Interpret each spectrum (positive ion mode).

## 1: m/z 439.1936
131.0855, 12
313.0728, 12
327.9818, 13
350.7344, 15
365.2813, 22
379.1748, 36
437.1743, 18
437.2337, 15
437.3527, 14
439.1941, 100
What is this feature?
Ion formula probably C20H32NaO9+. This scan alone may not settle the call. RT = 4.4 min

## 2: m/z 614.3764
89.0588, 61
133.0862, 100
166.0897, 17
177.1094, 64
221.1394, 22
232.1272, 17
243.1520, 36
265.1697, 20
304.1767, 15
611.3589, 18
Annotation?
Ion formula probably C28H56NO13+. This scan alone may not settle the call. RT = 4.0 min

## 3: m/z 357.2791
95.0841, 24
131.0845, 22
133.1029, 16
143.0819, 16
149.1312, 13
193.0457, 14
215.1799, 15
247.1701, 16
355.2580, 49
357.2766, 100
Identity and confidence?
Ion formula probably C24H37O2+. RT = 4.3 min

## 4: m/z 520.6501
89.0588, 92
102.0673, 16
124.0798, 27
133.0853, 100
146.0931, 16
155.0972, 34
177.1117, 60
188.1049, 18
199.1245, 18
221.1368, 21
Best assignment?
Fragments with one fitting formula: 89.0588 C4H9O2+. No formula scored well. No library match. RT = 3.9 min

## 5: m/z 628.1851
87.0416, 29
89.0585, 100 [C4H9O2+]
102.0676, 40
124.0797, 30
133.0839, 80
146.0961, 45 [C10H12N+]
155.1004, 34
168.1046, 30
177.1112, 73
221.1382, 56 [C10H21O5+]
Best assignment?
Ion formula probably C27H34NO16+. RT = 4.4 min

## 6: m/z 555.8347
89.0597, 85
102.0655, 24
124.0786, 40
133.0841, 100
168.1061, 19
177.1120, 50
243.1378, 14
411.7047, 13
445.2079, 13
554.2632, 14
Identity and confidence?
Fragments with one fitting formula: 102.0655 C3H8N3O+, 89.0597 C4H9O2+. No formula scored well. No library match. RT = 4.2 min

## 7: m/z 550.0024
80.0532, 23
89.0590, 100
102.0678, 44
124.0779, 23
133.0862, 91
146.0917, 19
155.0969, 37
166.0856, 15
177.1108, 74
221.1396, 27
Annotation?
Fragments with one fitting formula: 146.0917 C5H12N3O2+, 133.0862 C6H13O3+, 89.0590 C4H9O2+. No formula scored well. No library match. RT = 4.0 min

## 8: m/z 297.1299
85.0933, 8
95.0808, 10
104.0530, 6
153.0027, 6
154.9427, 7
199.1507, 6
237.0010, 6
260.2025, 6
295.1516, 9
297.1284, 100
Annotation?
Ion formula probably C13H22NaO6+. This scan alone may not settle the call. RT = 4.4 min

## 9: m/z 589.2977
89.0568, 14
124.0815, 10
133.0850, 26
333.1809, 18 [C18H25N2O4+]
346.1886, 23
464.2155, 29 [C26H30N3O5+]
465.2214, 29
466.2302, 23 [C26H32N3O5+]
587.2877, 34
589.3037, 100 [C33H41N4O6+ precursor]
What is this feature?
Ion C33H41N4O6+, likely [M+H]+ of C33H40N4O6; structure open. This scan alone may not settle the call. RT = 4.2 min.
Candidates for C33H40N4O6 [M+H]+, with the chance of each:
C=CC1=C(C)C(CC2=NC(=Cc3[nH]c(CC4NC(=O)C(C)=C4CC)c(C)c3CCC(=O)O)C(CCC(=O)O)=C2C)NC1=O, p=27%
CCC1=C(C)C(C=c2[nH]c(=Cc3[nH]c(CC4NC(=O)C(C)=C4CC)c(C)c3CCC(=O)O)c(CCC(=O)O)c2C)=NC1=O, p=4%
CCC1=C(C)C(=O)N=C1C=c1[nH]c(=Cc2[nH]c(CC3NC(=O)C(CC)=C3C)c(C)c2CCC(=O)O)c(CCC(=O)O)c1C, p=3%
something else, p=66%

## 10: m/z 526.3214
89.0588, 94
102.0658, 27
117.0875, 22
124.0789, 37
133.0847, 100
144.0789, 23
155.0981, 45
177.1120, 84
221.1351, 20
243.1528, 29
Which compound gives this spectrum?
Ion formula probably C24H48NO11+. This scan alone may not settle the call. RT = 3.9 min

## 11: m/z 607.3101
148.0732, 54
166.0852, 100 [C9H12NO2+]
168.1041, 14
273.1589, 12 [C16H21N2O2+]
289.1550, 16 [C16H21N2O3+]
291.1711, 32 [C16H23N2O3+]
292.1673, 21
357.1453, 12 [C19H21N2O5+]
605.2875, 26
607.3132, 35 [C33H43N4O7+ precursor]
Identity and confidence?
Ion formula probably C33H43N4O7+. This scan alone may not settle the call. RT = 4.3 min

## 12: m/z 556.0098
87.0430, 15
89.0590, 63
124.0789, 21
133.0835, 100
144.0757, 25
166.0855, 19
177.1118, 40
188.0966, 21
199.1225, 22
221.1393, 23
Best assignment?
Fragments with one fitting formula: 144.0757 C5H10N3O2+, 89.0590 C4H9O2+, 87.0430 C4H7O2+. No formula scored well. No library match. RT = 4.0 min

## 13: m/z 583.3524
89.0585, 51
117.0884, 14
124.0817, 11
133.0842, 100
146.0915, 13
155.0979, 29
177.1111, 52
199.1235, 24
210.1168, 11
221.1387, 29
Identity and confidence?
Fragments with one fitting formula: 146.0915 C5H12N3O2+, 89.0585 C4H9O2+. No formula scored well. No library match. RT = 4.0 min

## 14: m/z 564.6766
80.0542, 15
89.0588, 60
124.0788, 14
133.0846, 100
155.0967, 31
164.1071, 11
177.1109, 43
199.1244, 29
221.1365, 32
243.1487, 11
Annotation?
Fragments with one fitting formula: 164.1071 C10H14NO+, 89.0588 C4H9O2+. No formula scored well. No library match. RT = 4.0 min

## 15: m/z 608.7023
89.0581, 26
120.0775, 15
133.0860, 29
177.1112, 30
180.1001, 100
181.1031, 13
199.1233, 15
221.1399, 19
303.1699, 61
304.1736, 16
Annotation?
Fragments with one fitting formula: 133.0860 C6H13O3+. No formula scored well. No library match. RT = 4.1 min

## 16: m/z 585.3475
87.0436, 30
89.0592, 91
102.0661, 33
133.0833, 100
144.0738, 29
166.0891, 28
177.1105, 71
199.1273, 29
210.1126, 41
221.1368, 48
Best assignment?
Ion formula probably C27H53O13+. This scan alone may not settle the call. Some main peaks are unassigned, so the spectrum may be mixed. RT = 4.0 min

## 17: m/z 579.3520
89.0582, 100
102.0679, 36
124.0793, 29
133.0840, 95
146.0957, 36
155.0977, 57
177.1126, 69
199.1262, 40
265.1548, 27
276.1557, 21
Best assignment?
Ion formula probably C32H51O9+. This scan alone may not settle the call. Some main peaks are unassigned, so the spectrum may be mixed. RT = 4.0 min

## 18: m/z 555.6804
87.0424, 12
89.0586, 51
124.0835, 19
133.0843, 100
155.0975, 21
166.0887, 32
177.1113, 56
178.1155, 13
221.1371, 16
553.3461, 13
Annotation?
Fragments with one fitting formula: 89.0586 C4H9O2+. No formula scored well. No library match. RT = 4.0 min

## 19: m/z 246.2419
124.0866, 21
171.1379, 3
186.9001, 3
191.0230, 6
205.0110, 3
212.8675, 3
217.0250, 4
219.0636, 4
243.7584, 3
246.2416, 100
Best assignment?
Composition C14H32NO2+; not identified further. This scan alone may not settle the call. RT = 4.4 min

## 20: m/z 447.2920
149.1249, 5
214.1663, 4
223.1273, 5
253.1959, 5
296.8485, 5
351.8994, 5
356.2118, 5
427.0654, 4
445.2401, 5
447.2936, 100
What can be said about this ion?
Ion formula probably C21H44NaO8+. This ion alone may not settle the call. RT = 4.1 min

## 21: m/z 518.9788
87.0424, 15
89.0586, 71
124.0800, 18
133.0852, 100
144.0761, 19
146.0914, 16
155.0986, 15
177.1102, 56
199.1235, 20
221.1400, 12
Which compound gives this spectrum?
Fragments with one fitting formula: 146.0914 C5H12N3O2+, 144.0761 C5H10N3O2+, 89.0586 C4H9O2+. No formula scored well. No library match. RT = 3.9 min

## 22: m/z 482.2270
89.0594, 22
102.0665, 15 [C3H8N3O+]
124.0785, 22
133.0838, 18
177.1072, 16
197.1076, 16 [C13H13N2+]
358.1514, 29 [C19H22N2O5+•]
359.1574, 71 [C19H23N2O5+]
382.3445, 23
482.2291, 100 [C26H32N3O6+ precursor]
Annotation?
Ion formula probably C26H32N3O6+. This scan alone may not settle the call. RT = 4.1 min

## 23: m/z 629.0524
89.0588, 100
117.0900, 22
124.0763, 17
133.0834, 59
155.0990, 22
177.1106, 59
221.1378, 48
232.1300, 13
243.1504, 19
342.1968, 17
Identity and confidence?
Fragments with one fitting formula: 124.0763 C7H10NO+, 89.0588 C4H9O2+. No formula scored well. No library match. RT = 4.1 min

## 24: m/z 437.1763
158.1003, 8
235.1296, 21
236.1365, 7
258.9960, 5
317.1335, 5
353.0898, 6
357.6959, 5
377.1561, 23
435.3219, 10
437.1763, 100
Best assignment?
Neutral losses: C2H4O2 to 377.1561. No formula scored well. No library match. RT = 4.3 min

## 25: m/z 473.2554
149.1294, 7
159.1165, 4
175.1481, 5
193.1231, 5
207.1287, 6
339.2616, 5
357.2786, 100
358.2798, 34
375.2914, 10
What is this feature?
Composition C24H41O7S+; not identified further. This scan alone may not settle the call. RT = 4.5 min

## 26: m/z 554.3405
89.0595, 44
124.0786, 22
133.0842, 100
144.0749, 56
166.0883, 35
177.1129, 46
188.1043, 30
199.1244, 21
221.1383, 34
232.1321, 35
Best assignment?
Fragments with one fitting formula: 89.0595 C4H9O2+. No formula scored well. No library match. RT = 4.0 min

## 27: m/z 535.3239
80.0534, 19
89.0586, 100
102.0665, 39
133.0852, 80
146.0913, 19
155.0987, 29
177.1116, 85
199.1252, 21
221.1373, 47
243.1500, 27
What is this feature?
Fragments with one fitting formula: 146.0913 C5H12N3O2+, 89.0586 C4H9O2+. No formula scored well. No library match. RT = 3.9 min

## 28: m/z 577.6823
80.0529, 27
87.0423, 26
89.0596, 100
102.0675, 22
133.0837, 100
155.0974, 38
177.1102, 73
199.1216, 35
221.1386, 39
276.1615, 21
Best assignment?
Fragments with one fitting formula: 89.0596 C4H9O2+. No formula scored well. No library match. RT = 4.0 min

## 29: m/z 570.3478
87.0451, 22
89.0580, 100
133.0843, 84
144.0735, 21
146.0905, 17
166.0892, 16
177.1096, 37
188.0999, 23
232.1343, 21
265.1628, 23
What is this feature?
Ion formula probably C26H52NO12+. This scan alone may not settle the call. Some main peaks are unassigned, so the spectrum may be mixed. RT = 4.0 min

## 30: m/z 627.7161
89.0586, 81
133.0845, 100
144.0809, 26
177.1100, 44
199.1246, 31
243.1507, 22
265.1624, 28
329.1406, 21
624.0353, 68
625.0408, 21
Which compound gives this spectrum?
Fragments with one fitting formula: 144.0809 C10H10N+, 89.0586 C4H9O2+. No formula scored well. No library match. RT = 4.0 min

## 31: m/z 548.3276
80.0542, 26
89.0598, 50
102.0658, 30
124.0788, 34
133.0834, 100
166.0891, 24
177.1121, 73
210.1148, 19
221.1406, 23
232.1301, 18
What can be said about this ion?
Ion formula probably C23H50NO13+. This scan alone may not settle the call. Some main peaks are unassigned, so the spectrum may be mixed. RT = 4.0 min

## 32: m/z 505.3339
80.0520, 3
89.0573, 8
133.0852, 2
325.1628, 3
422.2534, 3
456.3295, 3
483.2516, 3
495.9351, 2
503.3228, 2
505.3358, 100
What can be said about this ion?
Ion formula probably C26H49O9+. This scan alone may not settle the call. RT = 4.5 min

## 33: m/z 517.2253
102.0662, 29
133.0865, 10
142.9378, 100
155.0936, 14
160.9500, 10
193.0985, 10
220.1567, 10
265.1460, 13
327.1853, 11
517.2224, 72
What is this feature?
Fragments with one fitting formula: 133.0865 C6H13O3+. No formula scored well. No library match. RT = 4.5 min

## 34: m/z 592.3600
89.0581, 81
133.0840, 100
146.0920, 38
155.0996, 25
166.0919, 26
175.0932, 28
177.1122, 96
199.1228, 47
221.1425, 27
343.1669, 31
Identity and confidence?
No formula scored well. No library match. RT = 4.0 min

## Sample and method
Species: Homo sapiens
MS platform: maXis
Study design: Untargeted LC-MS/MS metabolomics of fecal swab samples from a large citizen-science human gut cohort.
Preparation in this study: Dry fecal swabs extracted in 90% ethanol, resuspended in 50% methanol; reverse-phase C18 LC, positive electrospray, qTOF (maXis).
Material: feces
Extract: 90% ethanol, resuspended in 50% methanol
Clinical group: unhealthy (not otherwise specified)
Study: AmericanGut3K dataset
